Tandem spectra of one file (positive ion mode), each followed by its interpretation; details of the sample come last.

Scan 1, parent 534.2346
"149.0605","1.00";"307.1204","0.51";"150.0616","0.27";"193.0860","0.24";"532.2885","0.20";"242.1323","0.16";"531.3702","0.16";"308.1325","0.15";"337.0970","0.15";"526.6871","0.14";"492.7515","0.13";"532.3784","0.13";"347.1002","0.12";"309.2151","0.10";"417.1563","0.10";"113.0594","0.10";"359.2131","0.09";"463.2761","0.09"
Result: Composition C27H36NO10+; not identified further. This scan alone may not settle the call. Eluted at 5.6 min.

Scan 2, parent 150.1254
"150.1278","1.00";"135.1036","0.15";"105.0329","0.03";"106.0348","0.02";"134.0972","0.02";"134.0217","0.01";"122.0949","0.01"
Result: Best ion formula, uncertain: C10H16N+. Estimated probability 0.86. Eluted at 5.6 min.
Fragment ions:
150.1278 = precursor
135.1036 = C9H13N+•
134.0972 = C9H12N+

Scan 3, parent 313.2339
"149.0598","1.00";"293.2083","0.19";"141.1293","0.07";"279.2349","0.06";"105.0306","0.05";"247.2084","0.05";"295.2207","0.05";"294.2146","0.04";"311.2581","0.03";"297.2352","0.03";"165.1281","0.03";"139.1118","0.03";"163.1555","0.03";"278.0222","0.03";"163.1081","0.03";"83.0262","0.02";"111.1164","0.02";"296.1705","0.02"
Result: Unknown. Eluted at 5.5 min.

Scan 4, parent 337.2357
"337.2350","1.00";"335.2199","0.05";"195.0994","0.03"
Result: Best ion formula, uncertain: C18H34NaO4+. Eluted at 5.4 min.

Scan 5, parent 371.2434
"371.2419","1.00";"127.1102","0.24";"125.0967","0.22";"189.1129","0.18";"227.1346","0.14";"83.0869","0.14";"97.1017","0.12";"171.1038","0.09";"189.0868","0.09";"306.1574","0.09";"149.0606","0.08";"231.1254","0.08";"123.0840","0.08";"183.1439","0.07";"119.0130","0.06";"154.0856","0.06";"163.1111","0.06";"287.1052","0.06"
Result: Best ion formula, uncertain: C20H35O6+. This scan alone may not settle the call. Eluted at 5.4 min.

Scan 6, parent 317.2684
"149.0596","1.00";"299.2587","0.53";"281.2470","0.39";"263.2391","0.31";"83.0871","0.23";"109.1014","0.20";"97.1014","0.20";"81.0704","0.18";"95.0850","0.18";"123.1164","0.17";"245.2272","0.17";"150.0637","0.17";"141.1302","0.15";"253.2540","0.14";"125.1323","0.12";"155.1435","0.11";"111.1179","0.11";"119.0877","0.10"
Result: Composition C18H37O4+; not identified further. Eluted at 5.5 min.

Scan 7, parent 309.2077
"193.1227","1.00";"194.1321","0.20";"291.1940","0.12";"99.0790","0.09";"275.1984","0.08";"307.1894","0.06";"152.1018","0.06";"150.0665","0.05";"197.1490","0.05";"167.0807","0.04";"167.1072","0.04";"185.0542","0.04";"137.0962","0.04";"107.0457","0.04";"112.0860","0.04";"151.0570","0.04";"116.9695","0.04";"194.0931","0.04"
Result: Likely the lipid FA 18:4;O2 (C18H28O4, [M+H]+). This scan alone may not settle the call. Estimated probability 0.76. Eluted at 5.6 min.
Fragment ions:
291.1940 = C18H27O3+
193.1227 = C12H17O2+
167.1072 = C10H15O2+

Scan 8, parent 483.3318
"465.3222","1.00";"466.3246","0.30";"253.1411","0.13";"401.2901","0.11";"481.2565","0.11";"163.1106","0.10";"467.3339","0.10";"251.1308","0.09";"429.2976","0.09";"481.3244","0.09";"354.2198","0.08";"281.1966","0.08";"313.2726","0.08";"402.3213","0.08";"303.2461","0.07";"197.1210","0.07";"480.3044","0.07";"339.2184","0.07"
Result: Best ion formula, uncertain: C27H47O7+. This scan alone may not settle the call. Estimated probability 0.71. Eluted at 5.5 min.
Fragment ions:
465.3222 = C27H45O6+
429.2976 = C27H41O4+
401.2901 = C22H41O6+
313.2726 = C19H37O3+
281.1966 = C13H29O6+
163.1106 = C11H15O+

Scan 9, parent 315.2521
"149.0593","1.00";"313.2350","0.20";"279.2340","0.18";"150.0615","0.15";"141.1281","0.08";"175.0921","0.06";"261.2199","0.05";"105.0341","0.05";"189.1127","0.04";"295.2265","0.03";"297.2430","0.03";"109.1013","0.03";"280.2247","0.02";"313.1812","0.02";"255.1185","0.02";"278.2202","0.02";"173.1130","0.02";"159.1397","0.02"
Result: Ion C18H35O4+, likely [M+H]+ of C18H34O4; structure open. Eluted at 5.5 min.

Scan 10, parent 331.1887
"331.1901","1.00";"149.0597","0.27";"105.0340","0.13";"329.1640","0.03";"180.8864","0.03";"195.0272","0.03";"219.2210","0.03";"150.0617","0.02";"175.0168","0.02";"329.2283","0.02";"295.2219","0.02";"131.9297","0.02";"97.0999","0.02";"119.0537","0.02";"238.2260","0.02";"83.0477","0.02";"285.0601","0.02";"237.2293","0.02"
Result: Best ion formula, uncertain: C20H27O4+. This scan alone may not settle the call. Estimated probability 0.87. Eluted at 5.6 min.
Fragment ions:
331.1901 = precursor
149.0597 = C9H9O2+
105.0340 = C7H5O+

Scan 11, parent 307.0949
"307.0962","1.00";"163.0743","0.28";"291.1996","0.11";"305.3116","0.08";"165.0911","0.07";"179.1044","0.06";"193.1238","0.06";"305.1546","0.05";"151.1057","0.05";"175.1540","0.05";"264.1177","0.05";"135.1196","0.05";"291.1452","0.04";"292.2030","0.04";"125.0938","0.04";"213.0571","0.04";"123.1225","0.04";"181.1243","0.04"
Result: Unknown. Eluted at 5.7 min.

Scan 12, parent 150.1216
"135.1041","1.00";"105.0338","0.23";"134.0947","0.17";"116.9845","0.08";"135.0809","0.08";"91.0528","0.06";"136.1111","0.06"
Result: Not annotated. Eluted at 5.8 min.

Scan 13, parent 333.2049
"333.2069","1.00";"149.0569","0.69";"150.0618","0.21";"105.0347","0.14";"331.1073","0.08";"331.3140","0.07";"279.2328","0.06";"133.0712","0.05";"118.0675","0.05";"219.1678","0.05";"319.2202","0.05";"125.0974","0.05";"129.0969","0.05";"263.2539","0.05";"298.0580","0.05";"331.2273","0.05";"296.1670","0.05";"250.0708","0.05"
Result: Composition C20H29O4+; not identified further. This scan alone may not settle the call. Eluted at 5.5 min.

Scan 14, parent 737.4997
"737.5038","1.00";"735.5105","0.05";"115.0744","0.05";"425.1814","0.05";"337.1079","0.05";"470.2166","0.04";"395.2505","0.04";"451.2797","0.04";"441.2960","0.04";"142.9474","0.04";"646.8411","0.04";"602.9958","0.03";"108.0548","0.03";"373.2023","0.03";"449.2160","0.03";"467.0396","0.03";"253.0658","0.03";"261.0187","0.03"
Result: Composition C36H74NaO13+; not identified further. This ion alone may not settle the call. Eluted at 5.5 min.

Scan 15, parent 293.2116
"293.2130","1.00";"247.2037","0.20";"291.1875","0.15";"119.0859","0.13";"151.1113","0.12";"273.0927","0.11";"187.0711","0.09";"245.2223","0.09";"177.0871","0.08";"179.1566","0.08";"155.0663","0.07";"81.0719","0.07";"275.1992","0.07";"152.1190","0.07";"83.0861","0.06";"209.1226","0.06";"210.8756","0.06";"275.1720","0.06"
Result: Small ions: 119.0859 C9H11+, 83.0861 C6H11+. Eluted at 5.5 min.

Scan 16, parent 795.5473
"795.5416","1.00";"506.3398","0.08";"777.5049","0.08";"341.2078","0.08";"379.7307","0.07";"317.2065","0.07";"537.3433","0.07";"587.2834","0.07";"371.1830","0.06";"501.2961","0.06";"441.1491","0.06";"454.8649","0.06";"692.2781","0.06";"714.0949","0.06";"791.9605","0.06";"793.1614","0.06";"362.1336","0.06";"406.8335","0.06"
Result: Best ion formula, uncertain: C39H80NaO14+. This ion alone may not settle the call. Eluted at 5.8 min.

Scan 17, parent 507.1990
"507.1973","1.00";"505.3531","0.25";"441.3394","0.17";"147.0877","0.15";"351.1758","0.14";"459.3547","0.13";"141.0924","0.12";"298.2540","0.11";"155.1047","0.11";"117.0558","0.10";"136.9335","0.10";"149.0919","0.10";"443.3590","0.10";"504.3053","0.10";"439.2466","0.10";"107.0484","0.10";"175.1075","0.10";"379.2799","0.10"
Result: Best ion formula, uncertain: C27H32NaO8+. This ion alone may not settle the call. Eluted at 5.5 min.

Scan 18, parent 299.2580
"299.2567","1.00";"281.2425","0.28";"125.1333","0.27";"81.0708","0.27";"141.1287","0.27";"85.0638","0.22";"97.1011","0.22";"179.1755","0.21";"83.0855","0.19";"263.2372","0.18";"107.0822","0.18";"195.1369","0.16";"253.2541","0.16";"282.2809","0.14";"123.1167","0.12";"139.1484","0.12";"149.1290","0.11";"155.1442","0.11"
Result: Composition C18H35O3+; not identified further. Eluted at 5.5 min.

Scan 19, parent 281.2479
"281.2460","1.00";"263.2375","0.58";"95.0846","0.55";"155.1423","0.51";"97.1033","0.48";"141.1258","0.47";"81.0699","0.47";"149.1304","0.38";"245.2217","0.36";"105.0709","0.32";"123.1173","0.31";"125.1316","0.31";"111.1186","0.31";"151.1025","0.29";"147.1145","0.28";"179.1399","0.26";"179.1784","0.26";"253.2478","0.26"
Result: Composition C18H33O2+; not identified further. This scan alone may not settle the call. Much of the strong signal is not assigned to this ion. Eluted at 5.5 min.

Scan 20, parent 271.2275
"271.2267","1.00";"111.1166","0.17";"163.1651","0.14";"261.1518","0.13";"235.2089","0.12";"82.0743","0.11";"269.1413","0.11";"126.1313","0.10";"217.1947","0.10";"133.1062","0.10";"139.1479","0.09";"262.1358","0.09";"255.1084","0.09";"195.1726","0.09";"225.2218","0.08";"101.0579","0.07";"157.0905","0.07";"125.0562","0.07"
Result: Best ion formula, uncertain: C16H31O3+. Eluted at 5.8 min.

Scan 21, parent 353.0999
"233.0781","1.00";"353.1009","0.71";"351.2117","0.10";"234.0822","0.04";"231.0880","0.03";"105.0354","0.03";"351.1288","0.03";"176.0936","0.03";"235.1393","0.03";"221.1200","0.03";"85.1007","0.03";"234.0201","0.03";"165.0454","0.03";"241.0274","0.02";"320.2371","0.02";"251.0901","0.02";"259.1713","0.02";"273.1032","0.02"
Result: Ion C18H18NaO6+, likely [M+Na]+ of C18H18O6; structure open. This scan alone may not settle the call. Estimated probability 0.91. Eluted at 5.4 min.
Fragment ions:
353.1009 = precursor
233.0781 = C11H14NaO4+
Chance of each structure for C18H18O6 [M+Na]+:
4-(2-hydroxybenzoyl)oxybutyl 2-hydroxybenzoate, O=C(OCCCCOC(=O)c1ccccc1O)c1ccccc1O (in silico) 14%
3-(2-hydroxybenzoyl)oxybutyl 2-hydroxybenzoate, CC(CCOC(=O)c1ccccc1O)OC(=O)c1ccccc1O 5%
none of these 81%

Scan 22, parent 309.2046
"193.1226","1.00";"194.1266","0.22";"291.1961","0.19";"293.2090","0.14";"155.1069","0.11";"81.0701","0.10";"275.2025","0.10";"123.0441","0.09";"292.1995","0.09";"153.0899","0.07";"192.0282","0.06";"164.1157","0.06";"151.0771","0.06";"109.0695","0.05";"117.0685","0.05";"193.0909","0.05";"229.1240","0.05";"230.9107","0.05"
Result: Likely the lipid FA 18:4;O2 (C18H28O4, [M+H]+). This scan alone may not settle the call. Estimated probability 0.77. Eluted at 5.6 min.
Fragment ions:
291.1961 = C18H27O3+
193.1226 = C12H17O2+
155.1069 = C9H15O2+
153.0899 = C9H13O2+
123.0441 = C7H7O2+
81.0701 = C6H9+

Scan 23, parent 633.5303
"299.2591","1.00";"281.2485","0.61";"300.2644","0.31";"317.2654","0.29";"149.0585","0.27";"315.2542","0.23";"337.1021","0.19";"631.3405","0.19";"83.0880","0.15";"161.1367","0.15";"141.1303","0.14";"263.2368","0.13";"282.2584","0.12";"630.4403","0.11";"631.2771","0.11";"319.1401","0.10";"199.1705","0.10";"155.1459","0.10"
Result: Best ion formula, uncertain: C36H73O8+. Estimated probability 0.56. Eluted at 5.5 min.
Fragment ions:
315.2542 = C18H35O4+
299.2591 = C18H35O3+
281.2485 = C18H33O2+
263.2368 = C18H31O+
149.0585 = C9H9O2+

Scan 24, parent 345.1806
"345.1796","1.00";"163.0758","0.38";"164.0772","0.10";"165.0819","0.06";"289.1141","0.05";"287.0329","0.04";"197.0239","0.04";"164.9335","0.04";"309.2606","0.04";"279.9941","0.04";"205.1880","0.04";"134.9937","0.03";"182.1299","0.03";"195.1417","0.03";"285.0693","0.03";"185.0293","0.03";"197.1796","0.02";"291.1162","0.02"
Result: Best ion formula, uncertain: C19H25N2O4+. Eluted at 5.7 min.

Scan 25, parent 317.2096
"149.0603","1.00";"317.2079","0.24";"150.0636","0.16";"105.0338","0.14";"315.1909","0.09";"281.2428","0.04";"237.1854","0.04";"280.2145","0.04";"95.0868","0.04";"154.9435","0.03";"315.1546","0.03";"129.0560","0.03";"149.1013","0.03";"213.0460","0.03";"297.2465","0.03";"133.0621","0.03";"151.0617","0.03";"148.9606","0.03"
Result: Best ion formula, uncertain: C18H30NaO3+. This ion alone may not settle the call. Estimated probability 0.57. Eluted at 5.7 min.
Fragment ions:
317.2079 = precursor
149.0603 = C9H9O2+
105.0338 = C7H5O+

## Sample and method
Organism or sample type: Homo sapiens
Acquired on: maXis
Material: feces
Project: Danone fermentation study
Repository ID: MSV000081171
